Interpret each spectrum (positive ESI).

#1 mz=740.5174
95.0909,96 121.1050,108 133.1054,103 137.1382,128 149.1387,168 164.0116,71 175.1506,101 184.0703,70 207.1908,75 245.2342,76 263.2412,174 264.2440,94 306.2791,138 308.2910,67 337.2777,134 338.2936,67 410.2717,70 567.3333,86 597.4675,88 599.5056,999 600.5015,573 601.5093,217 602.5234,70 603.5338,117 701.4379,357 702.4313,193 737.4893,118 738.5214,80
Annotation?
Tentative composition C41H75NO8P+. Class: Glycerophospholipids. Eluted at 595 s.
Annotated peaks: 164.0116 C4H7NO4P+ | 306.2791 C20H36NO+ | 597.4675 C35H66O5P+ (C6H9NO3 lost) | 599.5056 C39H67O4+ (C2H8NO4P lost) | 600.5015 C38H66NO4+ (C3H9O4P lost) | 603.5338 C39H71O4+ (C2H4NO4P lost)

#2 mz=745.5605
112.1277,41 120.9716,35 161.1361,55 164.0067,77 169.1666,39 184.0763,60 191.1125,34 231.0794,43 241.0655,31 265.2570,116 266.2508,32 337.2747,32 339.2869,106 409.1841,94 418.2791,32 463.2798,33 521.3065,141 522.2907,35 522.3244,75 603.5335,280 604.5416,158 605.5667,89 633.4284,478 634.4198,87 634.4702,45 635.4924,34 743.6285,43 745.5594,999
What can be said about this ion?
Unknown. Eluted at 654 s.

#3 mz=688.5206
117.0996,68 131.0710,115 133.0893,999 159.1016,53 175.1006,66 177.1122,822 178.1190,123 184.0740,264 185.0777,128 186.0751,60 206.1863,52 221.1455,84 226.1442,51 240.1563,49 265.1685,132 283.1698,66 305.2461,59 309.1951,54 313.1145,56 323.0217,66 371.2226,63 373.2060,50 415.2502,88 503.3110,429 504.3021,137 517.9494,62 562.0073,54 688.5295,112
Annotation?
Tentative composition C34H74NO12+. Eluted at 383 s.
Annotated peaks: 131.0710 C6H11O3+ | 159.1016 C8H15O3+ | 177.1122 C8H17O4+ | 184.0740 C9H12O4+• | 226.1442 C12H20NO3+ | 265.1685 C15H23NO3+• | 283.1698 C19H23O2+ | 313.1145 C11H21O10+ | 371.2226 C23H31O4+ | 503.3110 C22H47O12+ (C12H27N lost) | 504.3021 C21H46NO12+ (C13H28 lost) | 688.5295 C34H74NO12+ (precursor)

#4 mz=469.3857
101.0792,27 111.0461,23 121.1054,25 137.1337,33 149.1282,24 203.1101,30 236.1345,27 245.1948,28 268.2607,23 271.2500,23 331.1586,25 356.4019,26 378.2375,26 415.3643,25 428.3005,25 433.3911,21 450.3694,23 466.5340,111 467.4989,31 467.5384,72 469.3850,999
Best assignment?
Fragments with one fitting formula: 149.1282 C6H17N2O2+, 137.1337 C10H17+. Eluted at 517 s.

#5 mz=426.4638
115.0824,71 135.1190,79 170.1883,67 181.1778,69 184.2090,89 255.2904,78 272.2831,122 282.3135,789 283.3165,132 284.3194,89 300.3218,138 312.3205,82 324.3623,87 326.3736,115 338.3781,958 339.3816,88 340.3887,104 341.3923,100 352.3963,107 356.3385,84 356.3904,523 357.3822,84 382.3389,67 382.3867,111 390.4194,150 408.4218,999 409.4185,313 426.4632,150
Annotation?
Tentative composition C28H60NO+. A better scan would help confirm this. Eluted at 557 s.

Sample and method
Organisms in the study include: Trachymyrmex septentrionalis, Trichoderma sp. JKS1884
Instrument: maXis
Extract: dichloromethane:methanol 2:1
Material: ants
Time: day 4
Treatment: Trichoderma sp. JKS1884
Title: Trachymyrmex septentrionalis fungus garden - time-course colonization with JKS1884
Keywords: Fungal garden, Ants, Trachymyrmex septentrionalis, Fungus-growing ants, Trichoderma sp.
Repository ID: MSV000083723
